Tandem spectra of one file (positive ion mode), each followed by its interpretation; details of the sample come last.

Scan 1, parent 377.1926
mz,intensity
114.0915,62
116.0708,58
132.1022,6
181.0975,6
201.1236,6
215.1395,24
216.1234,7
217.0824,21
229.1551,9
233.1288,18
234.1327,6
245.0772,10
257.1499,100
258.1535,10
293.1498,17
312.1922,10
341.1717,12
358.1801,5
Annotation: C16H29N2O8+; most likely C16H28N2O8 as [M+H]+. No structure assigned. A better scan would help confirm this. Estimated probability 0.86. Eluted at 1.3 min.
Peaks:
  341.1717: C16H25N2O6+
  293.1498: C15H21N2O4+
  257.1499: C12H21N2O4+
  245.0772: C9H13N2O6+
  233.1288: C13H17N2O2+
  229.1551: C11H21N2O3+
  217.0824: C8H13N2O5+
  216.1234: C10H18NO4+
  215.1395: C10H19N2O3+
  201.1236: C9H17N2O3+
  181.0975: C9H13N2O2+
  132.1022: C6H14NO2+
  116.0708: C5H10NO2+
  114.0915: C6H12NO+

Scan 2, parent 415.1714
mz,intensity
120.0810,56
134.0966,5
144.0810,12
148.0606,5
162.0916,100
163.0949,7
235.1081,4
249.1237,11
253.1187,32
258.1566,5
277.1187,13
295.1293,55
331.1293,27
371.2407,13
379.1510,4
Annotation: C18H27N2O9+; most likely C18H26N2O9 as [M+H]+. No structure assigned. Estimated probability 0.90. Eluted at 1.3 min.
Peaks:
  379.1510: C18H23N2O7+
  331.1293: C17H19N2O5+
  295.1293: C14H19N2O5+
  277.1187: C14H17N2O4+
  253.1187: C12H17N2O4+
  249.1237: C13H17N2O3+
  235.1081: C12H15N2O3+
  162.0916: C10H12NO+
  148.0606: C5H10NO4+
  144.0810: C10H10N+
  134.0966: C9H12N+

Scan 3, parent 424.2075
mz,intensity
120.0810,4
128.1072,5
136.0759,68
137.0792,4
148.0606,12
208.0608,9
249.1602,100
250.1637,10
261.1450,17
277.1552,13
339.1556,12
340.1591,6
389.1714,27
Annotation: Tentatively Leu-Tyr-Glu, CC(C)CC(N)C(=O)NC(Cc1ccc(O)cc1)C(=O)NC(CCC(=O)O)C(=O)O or a related isomer (C20H29N3O7, [M+H]+). Likely class: Polypeptides. Estimated probability 0.52. Eluted at 1.3 min.
Peaks:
  389.1714: C20H25N2O6+
  339.1556: C16H23N2O6+
  277.1552: C15H21N2O3+
  261.1450: C11H21N2O5+
  249.1602: C14H21N2O2+
  208.0608: C10H10NO4+
  148.0606: C5H10NO4+
  128.1072: C7H14NO+
Ranked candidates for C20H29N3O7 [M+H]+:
  Tyr-Leu-Glu, CC(C)CC(NC(=O)C(N)Cc1ccc(O)cc1)C(=O)NC(CCC(=O)O)C(=O)O (10%)
  Leu-Tyr-Glu, CC(C)CC(N)C(=O)NC(Cc1ccc(O)cc1)C(=O)NC(CCC(=O)O)C(=O)O (4%)
  other (86%)

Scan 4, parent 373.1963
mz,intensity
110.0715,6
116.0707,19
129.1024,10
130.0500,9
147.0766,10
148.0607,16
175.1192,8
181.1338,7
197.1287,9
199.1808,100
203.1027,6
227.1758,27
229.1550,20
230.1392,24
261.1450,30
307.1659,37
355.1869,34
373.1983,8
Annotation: C17H29N2O7+; most likely C17H28N2O7 as [M+H]+. No structure assigned. Estimated probability 0.79. Eluted at 1.4 min.
Peaks:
  373.1983: precursor
  355.1869: C17H27N2O6+
  307.1659: C16H23N2O4+
  261.1450: C11H21N2O5+
  230.1392: C11H20NO4+
  229.1550: C11H21N2O3+
  227.1758: C12H23N2O2+
  203.1027: C8H15N2O4+
  199.1808: C11H23N2O+
  197.1287: C10H17N2O2+
  181.1338: C10H17N2O+
  148.0607: C5H10NO4+
  147.0766: C5H11N2O3+
  130.0500: C5H8NO3+
  129.1024: C6H13N2O+
  116.0707: C5H10NO2+

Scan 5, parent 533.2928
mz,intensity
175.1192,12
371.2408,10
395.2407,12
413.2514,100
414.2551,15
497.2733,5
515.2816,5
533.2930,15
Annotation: No formula scored well. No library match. Eluted at 1.4 min.

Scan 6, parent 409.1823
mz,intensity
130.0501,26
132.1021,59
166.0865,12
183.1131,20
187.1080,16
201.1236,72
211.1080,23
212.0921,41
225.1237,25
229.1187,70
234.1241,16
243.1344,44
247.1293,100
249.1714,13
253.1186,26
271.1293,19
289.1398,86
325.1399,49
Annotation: C16H29N2O10+; most likely C16H28N2O10 as [M+H]+. No structure assigned. Estimated probability 0.79. Eluted at 1.4 min.
Peaks:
  325.1399: C15H21N2O6+
  289.1398: C12H21N2O6+
  271.1293: C12H19N2O5+
  247.1293: C10H19N2O5+
  243.1344: C11H19N2O4+
  229.1187: C10H17N2O4+
  225.1237: C11H17N2O3+
  212.0921: C10H14NO4+
  211.1080: C10H15N2O3+
  201.1236: C9H17N2O3+
  187.1080: C8H15N2O3+
  183.1131: C9H15N2O2+
  166.0865: C9H12NO2+
  132.1021: C6H14NO2+
  130.0501: C5H8NO3+

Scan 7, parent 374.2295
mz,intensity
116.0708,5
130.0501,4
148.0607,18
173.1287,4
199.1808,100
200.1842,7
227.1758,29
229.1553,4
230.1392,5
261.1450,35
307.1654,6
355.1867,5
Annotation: Tentatively Leu-Ile-Glu, CCC(C)C(NC(=O)C(N)CC(C)C)C(=O)NC(CCC(=O)O)C(=O)O or a related isomer (C17H31N3O6, [M+H]+). Estimated probability 0.52. Eluted at 1.4 min.
Peaks:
  307.1654: C16H23N2O4+
  261.1450: C11H21N2O5+
  230.1392: C11H20NO4+
  229.1553: C11H21N2O3+
  227.1758: C12H23N2O2+
  199.1808: C11H23N2O+
  173.1287: C8H17N2O2+
  148.0607: C5H10NO4+
  130.0501: C5H8NO3+
  116.0708: C5H10NO2+
Ranked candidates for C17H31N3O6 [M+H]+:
  Leu-Leu-Glu, CC(C)CC(N)C(=O)NC(CC(C)C)C(=O)NC(CCC(=O)O)C(=O)O (15%)
  Ile-Ile-Glu, CCC(C)C(N)C(=O)NC(C(=O)NC(CCC(=O)O)C(=O)O)C(C)CC (6%)
  Ile-Leu-Glu, CCC(C)C(N)C(=O)NC(CC(C)C)C(=O)NC(CCC(=O)O)C(=O)O (4%)
  Leu-Ile-Glu, CCC(C)C(NC(=O)C(N)CC(C)C)C(=O)NC(CCC(=O)O)C(=O)O (3%)
  other (72%)

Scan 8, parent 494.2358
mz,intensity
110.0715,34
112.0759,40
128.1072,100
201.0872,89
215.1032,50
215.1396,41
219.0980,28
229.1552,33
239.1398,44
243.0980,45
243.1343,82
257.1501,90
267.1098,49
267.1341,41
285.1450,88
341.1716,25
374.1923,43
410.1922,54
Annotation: Ion formula probably C20H36N3O11+. A better scan would help confirm this. Estimated probability 0.64. Eluted at 1.4 min.
Peaks:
  410.1922: C19H28N3O7+
  374.1923: C16H28N3O7+
  341.1716: C16H25N2O6+
  285.1450: C13H21N2O5+
  267.1341: C13H19N2O4+
  267.1098: C13H17NO5+•
  257.1501: C12H21N2O4+
  243.1343: C11H19N2O4+
  243.0980: C10H15N2O5+
  239.1398: C12H19N2O3+
  229.1552: C11H21N2O3+
  219.0980: C8H15N2O5+
  215.1396: C10H19N2O3+
  215.1032: C9H15N2O4+
  201.0872: C8H13N2O4+
  128.1072: C7H14NO+
  112.0759: C6H10NO+
  110.0715: C5H8N3+

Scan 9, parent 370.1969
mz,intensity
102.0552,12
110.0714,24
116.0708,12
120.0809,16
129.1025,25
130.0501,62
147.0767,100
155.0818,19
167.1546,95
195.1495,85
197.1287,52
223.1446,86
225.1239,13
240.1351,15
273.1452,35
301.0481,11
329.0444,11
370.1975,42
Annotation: C17H28N3O6+; most likely C17H27N3O6 as [M+H]+. No structure assigned. Estimated probability 0.90. Eluted at 1.4 min.
Peaks:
  370.1975: precursor
  273.1452: C12H21N2O5+
  240.1351: C11H18N3O3+
  225.1239: C11H17N2O3+
  223.1446: C12H19N2O2+
  197.1287: C10H17N2O2+
  195.1495: C11H19N2O+
  167.1546: C10H19N2+
  155.0818: C7H11N2O2+
  147.0767: C5H11N2O3+
  130.0501: C5H8NO3+
  129.1025: C6H13N2O+
  116.0708: C5H10NO2+
  110.0714: C5H8N3+
  102.0552: C4H8NO2+

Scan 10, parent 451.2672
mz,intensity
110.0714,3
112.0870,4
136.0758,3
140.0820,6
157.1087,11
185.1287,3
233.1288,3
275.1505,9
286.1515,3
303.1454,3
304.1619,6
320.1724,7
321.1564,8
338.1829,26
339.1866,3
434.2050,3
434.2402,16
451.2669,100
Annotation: Tentatively Arg-Tyr-Ile, CCC(C)C(NC(=O)C(Cc1ccc(O)cc1)NC(=O)C(N)CCCN=C(N)N)C(=O)O or a related isomer (C21H34N6O5, [M+H]+). Estimated probability 0.52. Eluted at 1.5 min.
Peaks:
  451.2669: precursor
  434.2402: C21H32N5O5+
  338.1829: C15H24N5O4+
  321.1564: C15H21N4O4+
  320.1724: C15H22N5O3+
  304.1619: C11H22N5O5+
  303.1454: C15H19N4O3+
  286.1515: C11H20N5O4+
  275.1505: C14H19N4O2+
  233.1288: C13H17N2O2+
  185.1287: C9H17N2O2+
  157.1087: C6H13N4O+
  140.0820: C6H10N3O+
  112.0870: C5H10N3+
  110.0714: C5H8N3+
Ranked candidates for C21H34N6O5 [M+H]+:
  Arg-Tyr-Ile, CCC(C)C(NC(=O)C(Cc1ccc(O)cc1)NC(=O)C(N)CCCN=C(N)N)C(=O)O (5%)
  Arg-Tyr-Leu, CC(C)CC(NC(=O)C(Cc1ccc(O)cc1)NC(=O)C(N)CCCN=C(N)N)C(=O)O (5%)
  other (90%)

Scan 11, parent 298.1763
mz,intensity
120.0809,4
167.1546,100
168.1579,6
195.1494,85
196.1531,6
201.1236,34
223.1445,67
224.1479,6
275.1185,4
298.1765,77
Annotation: Ion formula probably C14H24N3O4+. Estimated probability 0.52. Eluted at 1.5 min.
Peaks:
  298.1765: precursor
  223.1445: C12H19N2O2+
  201.1236: C9H17N2O3+
  195.1494: C11H19N2O+
  167.1546: C10H19N2+

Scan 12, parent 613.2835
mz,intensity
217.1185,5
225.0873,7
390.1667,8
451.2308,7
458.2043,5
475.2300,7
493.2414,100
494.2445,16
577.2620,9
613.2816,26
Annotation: Ion formula probably C26H41N6O11+. Estimated probability 0.71. Eluted at 1.5 min.
Peaks:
  613.2816: precursor
  577.2620: C26H37N6O9+
  458.2043: C21H32NO10+
  451.2308: C20H31N6O6+
  390.1667: C19H24N3O6+
  225.0873: C10H13N2O4+
  217.1185: C9H17N2O4+

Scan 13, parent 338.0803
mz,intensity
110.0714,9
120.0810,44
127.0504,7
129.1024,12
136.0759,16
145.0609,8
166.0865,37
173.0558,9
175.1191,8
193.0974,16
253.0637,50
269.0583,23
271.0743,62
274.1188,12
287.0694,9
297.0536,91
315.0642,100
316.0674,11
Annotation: Low-mass fragments fit 173.0558 C6H9N2O4+, 145.0609 C5H9N2O3+, 129.1024 C6H13N2O+, 127.0504 C5H7N2O2+, 110.0714 C5H8N3+. No formula scored well. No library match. Eluted at 1.5 min.

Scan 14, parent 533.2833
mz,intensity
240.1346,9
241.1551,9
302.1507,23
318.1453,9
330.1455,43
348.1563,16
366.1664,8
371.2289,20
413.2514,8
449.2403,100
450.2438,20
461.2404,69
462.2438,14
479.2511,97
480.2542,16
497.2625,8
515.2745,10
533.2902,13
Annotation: Losses from the precursor: H2O to 515.2745, 3 H2O to 479.2511. No formula scored well. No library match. Eluted at 1.5 min.

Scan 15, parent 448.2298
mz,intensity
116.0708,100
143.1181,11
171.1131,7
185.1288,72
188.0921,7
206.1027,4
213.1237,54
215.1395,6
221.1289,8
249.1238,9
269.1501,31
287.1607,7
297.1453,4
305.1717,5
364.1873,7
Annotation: Ion formula probably C19H34N3O9+. Estimated probability 0.75. Eluted at 1.5 min.
Peaks:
  364.1873: C18H26N3O5+
  305.1717: C13H25N2O6+
  297.1453: C14H21N2O5+
  287.1607: C13H23N2O5+
  269.1501: C13H21N2O4+
  221.1289: C12H17N2O2+
  215.1395: C10H19N2O3+
  213.1237: C10H17N2O3+
  206.1027: C8H16NO5+
  188.0921: C8H14NO4+
  185.1288: C9H17N2O2+
  171.1131: C8H15N2O2+
  143.1181: C7H15N2O+
  116.0708: C5H10NO2+

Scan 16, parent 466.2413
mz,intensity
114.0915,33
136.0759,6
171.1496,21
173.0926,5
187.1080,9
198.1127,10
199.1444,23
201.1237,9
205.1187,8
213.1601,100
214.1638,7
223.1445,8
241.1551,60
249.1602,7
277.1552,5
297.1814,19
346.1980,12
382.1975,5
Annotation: Low-mass fragments fit 173.0926 C7H13N2O3+, 171.1496 C9H19N2O+, 114.0915 C6H12NO+. No formula scored well. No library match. Eluted at 1.6 min.

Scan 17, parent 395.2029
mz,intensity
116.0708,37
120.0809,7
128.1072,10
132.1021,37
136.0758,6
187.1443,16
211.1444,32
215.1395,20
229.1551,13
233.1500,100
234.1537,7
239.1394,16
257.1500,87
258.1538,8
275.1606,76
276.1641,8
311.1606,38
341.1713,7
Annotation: Ion formula probably C16H31N2O9+. Estimated probability 0.53. Eluted at 1.6 min.
Peaks:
  341.1713: C16H25N2O6+
  311.1606: C15H23N2O5+
  275.1606: C12H23N2O5+
  257.1500: C12H21N2O4+
  233.1500: C10H21N2O4+
  229.1551: C11H21N2O3+
  215.1395: C10H19N2O3+
  211.1444: C11H19N2O2+
  187.1443: C9H19N2O2+
  132.1021: C6H14NO2+
  128.1072: C7H14NO+
  116.0708: C5H10NO2+

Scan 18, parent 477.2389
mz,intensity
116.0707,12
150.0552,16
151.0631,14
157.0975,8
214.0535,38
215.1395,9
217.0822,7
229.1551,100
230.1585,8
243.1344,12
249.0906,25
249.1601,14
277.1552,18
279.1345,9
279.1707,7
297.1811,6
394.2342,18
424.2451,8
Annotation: C20H37N4O7S+; most likely C20H36N4O7S as [M+H]+. No structure assigned. A better scan would help confirm this. Estimated probability 0.82. Eluted at 1.7 min.
Peaks:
  394.2342: C20H32N3O5+
  297.1811: C15H25N2O4+
  279.1707: C15H23N2O3+
  279.1345: C14H19N2O4+
  277.1552: C15H21N2O3+
  249.1601: C14H21N2O2+
  243.1344: C11H19N2O4+
  229.1551: C11H21N2O3+
  217.0822: C8H13N2O5+
  215.1395: C10H19N2O3+
  214.0535: C9H12NO3S+
  157.0975: C7H13N2O2+
  151.0631: C8H9NO2+•
  150.0552: C8H8NO2+
  116.0707: C5H10NO2+
Ranked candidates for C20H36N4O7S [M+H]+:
  CCC(C)C(NC(=O)C1CCCN1C(=O)C(CCS(C)=O)NC(=O)C(N)C(C)O)C(=O)O (in silico) (7%)
  CC(C)CC(NC(=O)C1CCCN1C(=O)C(CCS(C)=O)NC(=O)C(N)C(C)O)C(=O)O (in silico) (3%)
  other (90%)

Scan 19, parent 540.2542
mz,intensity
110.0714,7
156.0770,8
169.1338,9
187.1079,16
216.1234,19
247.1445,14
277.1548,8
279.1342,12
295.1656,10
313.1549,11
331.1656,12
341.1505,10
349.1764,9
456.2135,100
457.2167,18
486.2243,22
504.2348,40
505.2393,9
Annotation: Ion formula probably C25H38N3O10+. Estimated probability 0.53. Eluted at 1.7 min.
Peaks:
  504.2348: C25H34N3O8+
  486.2243: C25H32N3O7+
  456.2135: C24H30N3O6+
  349.1764: C18H25N2O5+
  331.1656: C18H23N2O4+
  313.1549: C18H21N2O3+
  295.1656: C15H23N2O4+
  279.1342: C14H19N2O4+
  277.1548: C15H21N2O3+
  247.1445: C14H19N2O2+
  216.1234: C10H18NO4+
  187.1079: C8H15N2O3+
  169.1338: C9H17N2O+
  156.0770: C6H10N3O2+
  110.0714: C5H8N3+

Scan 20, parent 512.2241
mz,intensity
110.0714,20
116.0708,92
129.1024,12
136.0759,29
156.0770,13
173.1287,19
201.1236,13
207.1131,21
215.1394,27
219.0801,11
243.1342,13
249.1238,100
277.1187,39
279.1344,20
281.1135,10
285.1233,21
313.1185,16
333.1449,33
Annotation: Low-mass fragments fit 173.1287 C8H17N2O2+, 156.0770 C6H10N3O2+, 129.1024 C6H13N2O+, 116.0708 C5H10NO2+, 110.0714 C5H8N3+. Candidate ion formulas, none certain: C23H34N3O10+ (96% of fragment height). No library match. Eluted at 1.7 min.

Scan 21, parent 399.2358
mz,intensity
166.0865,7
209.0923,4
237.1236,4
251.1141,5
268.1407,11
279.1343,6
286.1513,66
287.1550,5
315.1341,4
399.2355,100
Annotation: C17H31N6O5+; most likely C17H30N6O5 as [M+H]+. No structure assigned. A better scan would help confirm this. Estimated probability 0.89. Eluted at 1.7 min.
Peaks:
  399.2355: precursor
  286.1513: C11H20N5O4+
  279.1343: C14H19N2O4+
  268.1407: C11H18N5O3+
  251.1141: C11H15N4O3+
  237.1236: C12H17N2O3+
  209.0923: C10H13N2O3+
  166.0865: C9H12NO2+

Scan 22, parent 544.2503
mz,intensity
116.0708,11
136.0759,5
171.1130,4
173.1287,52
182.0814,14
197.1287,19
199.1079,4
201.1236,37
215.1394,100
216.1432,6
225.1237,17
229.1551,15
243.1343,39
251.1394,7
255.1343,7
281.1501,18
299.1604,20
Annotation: Ion formula probably C24H38N3O11+. Estimated probability 0.88. Eluted at 1.7 min.
Peaks:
  299.1604: C14H23N2O5+
  281.1501: C14H21N2O4+
  255.1343: C12H19N2O4+
  251.1394: C13H19N2O3+
  243.1343: C11H19N2O4+
  229.1551: C11H21N2O3+
  225.1237: C11H17N2O3+
  215.1394: C10H19N2O3+
  201.1236: C9H17N2O3+
  199.1079: C9H15N2O3+
  197.1287: C10H17N2O2+
  182.0814: C9H12NO3+
  173.1287: C8H17N2O2+
  171.1130: C8H15N2O2+
  116.0708: C5H10NO2+

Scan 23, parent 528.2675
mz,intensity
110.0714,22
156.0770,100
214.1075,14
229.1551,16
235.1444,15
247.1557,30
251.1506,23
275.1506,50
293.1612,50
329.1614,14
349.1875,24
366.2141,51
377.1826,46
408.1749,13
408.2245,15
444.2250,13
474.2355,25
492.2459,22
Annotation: C23H38N5O9+; most likely C23H37N5O9 as [M+H]+. No structure assigned. A better scan would help confirm this. Estimated probability 0.74. Eluted at 1.7 min.
Peaks:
  492.2459: C23H34N5O7+
  474.2355: C23H32N5O6+
  377.1826: C18H25N4O5+
  366.2141: C17H28N5O4+
  349.1875: C17H25N4O4+
  329.1614: C19H23NO4+•
  293.1612: C14H21N4O3+
  275.1506: C14H19N4O2+
  251.1506: C12H19N4O2+
  247.1557: C13H19N4O+
  235.1444: C13H19N2O2+
  229.1551: C11H21N2O3+
  214.1075: C10H16NO4+
  156.0770: C6H10N3O2+
  110.0714: C5H8N3+

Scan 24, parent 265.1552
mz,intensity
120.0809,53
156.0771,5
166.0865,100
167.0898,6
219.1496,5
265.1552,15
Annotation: Tentatively 2-(5-aminopentanoylamino)-3-phenylpropanoic acid, NCCCCC(=O)NC(Cc1ccccc1)C(=O)O or a related isomer (C14H20N2O3, [M+H]+). Estimated probability 0.51. Eluted at 1.7 min.
Peaks:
  265.1552: precursor
  219.1496: C13H19N2O+
  166.0865: C9H12NO2+
Ranked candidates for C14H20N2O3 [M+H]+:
  2-(5-aminopentanoylamino)-3-phenylpropanoic acid, NCCCCC(=O)NC(Cc1ccccc1)C(=O)O (13%)
  2-(4-aminopentanoylamino)-3-phenylpropanoic acid, CC(N)CCC(=O)NC(Cc1ccccc1)C(=O)O (11%)
  2-[(4-amino-2-methylbutanoyl)amino]-3-phenylpropanoic acid, CC(CCN)C(=O)NC(Cc1ccccc1)C(=O)O (4%)
  other (72%)

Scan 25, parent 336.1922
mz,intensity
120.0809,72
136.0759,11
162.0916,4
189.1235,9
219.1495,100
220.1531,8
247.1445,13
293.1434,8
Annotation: Tentatively Phe-Val-Ala, CC(NC(=O)C(NC(=O)C(N)Cc1ccccc1)C(C)C)C(=O)O or a related isomer (C17H25N3O4, [M+H]+). Estimated probability 0.51. Eluted at 1.8 min.
Peaks:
  247.1445: C14H19N2O2+
  219.1495: C13H19N2O+
  189.1235: C8H17N2O3+
  162.0916: C10H12NO+
Ranked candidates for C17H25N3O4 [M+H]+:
  Phe-Val-Ala, CC(NC(=O)C(NC(=O)C(N)Cc1ccccc1)C(C)C)C(=O)O (35%)
  other (65%)

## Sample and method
Species: Mycobacterium sp. OK889
Instrument: Q Exactive
Run details: extract: methanol-water (1:1); material: culture supernatant; medium: R2A; method: C18 reverse phase, positive mode, Q Exactive; strain: Mycobacterium sp. OK889
Data set: Populus trees 153 microbial isolates
Keywords: Populus tree, Plant-microbiome
